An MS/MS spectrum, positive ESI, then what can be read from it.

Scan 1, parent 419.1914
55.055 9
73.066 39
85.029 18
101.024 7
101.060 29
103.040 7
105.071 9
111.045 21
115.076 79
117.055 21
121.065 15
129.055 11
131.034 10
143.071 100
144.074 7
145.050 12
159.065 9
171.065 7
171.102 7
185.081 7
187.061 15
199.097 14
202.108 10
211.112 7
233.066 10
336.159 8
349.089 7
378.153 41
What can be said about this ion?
Formula candidates: C19H31O10+ (97% of fragment height); C20H27N4O6+ (100% of fragment height). Top candidate: [M+H]+ of C19H30O10. Assuming C19H31O10+: peaks explained: 233.066 C9H13O7+, 211.112 C15H15O+, 199.097 C10H15O4+, 187.061 C8H11O5+, 185.081 C9H13O4+, 171.102 C9H15O3+, 171.065 C8H11O4+, 159.065 C7H11O4+, 145.050 C6H9O4+, 131.034 C5H7O4+, 129.055 C6H9O3+, 121.065 C8H9O+, 117.055 C5H9O3+, 115.076 C6H11O2+, 111.045 C6H7O2+, 105.071 C8H9+, 103.040 C4H7O3+, 101.060 C5H9O2+, 101.024 C4H5O3+, 85.029 C4H5O2+, 73.066 C4H9O+, 55.055 C4H7+. Observed at 306 s.

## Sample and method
Species: Fusarium fujikuroi
MS platform: Q Exactive
Study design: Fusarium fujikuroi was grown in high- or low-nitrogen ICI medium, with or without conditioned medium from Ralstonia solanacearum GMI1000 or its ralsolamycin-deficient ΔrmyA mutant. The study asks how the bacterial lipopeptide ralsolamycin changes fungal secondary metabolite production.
Run details: medium: high-nitrogen ICI medium (60 mM NH4NO3); treatment: conditioned medium of R. solanacearum ΔrmyA mutant (no ralsolamycin); material: culture extract
Data set: Fusarium
MassIVE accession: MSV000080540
